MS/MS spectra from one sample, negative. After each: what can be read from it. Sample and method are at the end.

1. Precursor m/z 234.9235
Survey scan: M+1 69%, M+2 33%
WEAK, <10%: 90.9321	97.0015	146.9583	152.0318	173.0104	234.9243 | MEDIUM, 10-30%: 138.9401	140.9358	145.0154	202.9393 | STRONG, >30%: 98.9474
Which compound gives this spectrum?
Likely inorganic or metal-containing ion. RT 27.3 min. Collision energy 21.5.

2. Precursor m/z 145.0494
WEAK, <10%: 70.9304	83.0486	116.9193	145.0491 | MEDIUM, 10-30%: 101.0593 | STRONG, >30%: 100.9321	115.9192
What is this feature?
Likely inorganic or metal-containing ion. The spectrum may be mixed. RT 27.3 min. Collision energy 21.5.

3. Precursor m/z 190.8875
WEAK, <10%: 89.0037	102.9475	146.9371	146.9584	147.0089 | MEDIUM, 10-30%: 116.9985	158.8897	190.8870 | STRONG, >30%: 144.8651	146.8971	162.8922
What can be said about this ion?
Likely inorganic or metal-containing ion. The spectrum may be mixed. RT 27.3 min. Collision energy 21.5.

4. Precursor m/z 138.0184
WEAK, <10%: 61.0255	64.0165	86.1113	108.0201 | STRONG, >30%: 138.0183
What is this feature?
Likely inorganic or metal-containing ion. This scan alone may not settle the call. RT 27.3 min. Collision energy 21.5.

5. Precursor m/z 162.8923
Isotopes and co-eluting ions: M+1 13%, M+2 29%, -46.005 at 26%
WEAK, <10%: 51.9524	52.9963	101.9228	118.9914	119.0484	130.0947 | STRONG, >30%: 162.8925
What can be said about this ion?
Likely inorganic or metal-containing ion. This scan alone may not settle the call. RT 27.3 min. Collision energy 21.5.

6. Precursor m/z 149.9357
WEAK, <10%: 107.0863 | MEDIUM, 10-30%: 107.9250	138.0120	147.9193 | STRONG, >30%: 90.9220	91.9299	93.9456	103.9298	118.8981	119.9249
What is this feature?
Likely inorganic or metal-containing ion. RT 27.3 min. Collision energy 21.5.

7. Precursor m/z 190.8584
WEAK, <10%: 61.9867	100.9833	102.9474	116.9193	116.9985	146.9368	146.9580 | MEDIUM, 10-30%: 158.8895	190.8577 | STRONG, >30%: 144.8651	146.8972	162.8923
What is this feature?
Likely inorganic or metal-containing ion. The spectrum may be mixed. RT 27.3 min. Collision energy 21.5.

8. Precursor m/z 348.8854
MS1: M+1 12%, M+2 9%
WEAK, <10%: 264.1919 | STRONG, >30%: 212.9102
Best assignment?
Likely inorganic or metal-containing ion. RT 27.3 min. Collision energy 21.5.

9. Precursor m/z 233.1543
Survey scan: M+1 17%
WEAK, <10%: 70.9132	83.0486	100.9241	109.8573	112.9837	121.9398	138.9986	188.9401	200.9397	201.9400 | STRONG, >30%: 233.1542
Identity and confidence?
Likely inorganic or metal-containing ion. This scan alone may not settle the call. RT 27.3 min. Collision energy 21.5.

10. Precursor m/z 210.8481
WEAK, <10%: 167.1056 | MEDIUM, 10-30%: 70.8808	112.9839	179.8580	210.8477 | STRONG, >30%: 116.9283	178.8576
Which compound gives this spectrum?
Likely inorganic or metal-containing ion. The spectrum may be mixed. RT 27.3 min. Collision energy 21.5.

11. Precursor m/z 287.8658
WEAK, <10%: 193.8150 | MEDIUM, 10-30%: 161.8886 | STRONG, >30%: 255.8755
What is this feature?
Likely inorganic or metal-containing ion. This scan alone may not settle the call. RT 27.3 min. Collision energy 21.5.

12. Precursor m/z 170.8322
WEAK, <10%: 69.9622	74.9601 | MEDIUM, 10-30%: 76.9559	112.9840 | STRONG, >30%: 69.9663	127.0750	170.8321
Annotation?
Likely inorganic or metal-containing ion. The spectrum may be mixed. RT 27.3 min. Collision energy 21.5.

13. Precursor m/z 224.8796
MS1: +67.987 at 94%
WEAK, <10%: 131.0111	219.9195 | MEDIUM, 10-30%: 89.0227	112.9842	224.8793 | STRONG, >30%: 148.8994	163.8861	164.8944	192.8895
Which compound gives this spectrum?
Likely inorganic or metal-containing ion. RT 27.3 min. Collision energy 21.5.

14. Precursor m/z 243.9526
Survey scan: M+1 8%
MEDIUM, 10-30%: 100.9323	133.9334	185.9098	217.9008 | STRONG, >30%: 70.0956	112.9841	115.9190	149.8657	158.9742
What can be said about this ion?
Likely inorganic or metal-containing ion. RT 27.3 min. Collision energy 21.5.

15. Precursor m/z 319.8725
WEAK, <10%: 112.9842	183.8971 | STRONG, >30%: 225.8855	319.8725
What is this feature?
Likely inorganic or metal-containing ion. RT 27.3 min. Collision energy 21.5.

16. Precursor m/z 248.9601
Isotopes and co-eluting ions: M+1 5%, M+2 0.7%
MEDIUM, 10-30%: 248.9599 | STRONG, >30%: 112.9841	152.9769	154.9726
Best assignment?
Likely inorganic or metal-containing ion. RT 27.3 min. Collision energy 21.5.

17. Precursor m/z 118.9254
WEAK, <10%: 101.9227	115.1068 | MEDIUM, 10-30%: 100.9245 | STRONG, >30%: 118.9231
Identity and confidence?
Likely inorganic or metal-containing ion. This scan alone may not settle the call. The spectrum may be mixed. RT 27.3 min. Collision energy 21.5.

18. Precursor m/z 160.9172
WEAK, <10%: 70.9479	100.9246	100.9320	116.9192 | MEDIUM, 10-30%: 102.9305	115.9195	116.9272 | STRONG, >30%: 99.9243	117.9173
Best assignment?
Likely inorganic or metal-containing ion. The spectrum may be mixed. RT 27.3 min. Collision energy 21.5.

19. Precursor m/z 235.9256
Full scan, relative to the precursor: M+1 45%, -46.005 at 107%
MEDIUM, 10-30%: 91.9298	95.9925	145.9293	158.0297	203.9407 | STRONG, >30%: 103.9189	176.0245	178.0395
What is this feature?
Likely inorganic or metal-containing ion. RT 27.3 min. Collision energy 21.5.

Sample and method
Sample origin: Solanum lycopersicum
Acquired on: Thermo Q Exactive Plus Orbitrap
Study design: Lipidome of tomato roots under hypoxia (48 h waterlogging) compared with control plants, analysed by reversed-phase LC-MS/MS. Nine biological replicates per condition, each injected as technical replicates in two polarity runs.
Treatment: control (no waterlogging)
Strain: Moneymaker
Material: roots
Extract: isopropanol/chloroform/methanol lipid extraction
Method: C30 reversed phase, negative mode
Title: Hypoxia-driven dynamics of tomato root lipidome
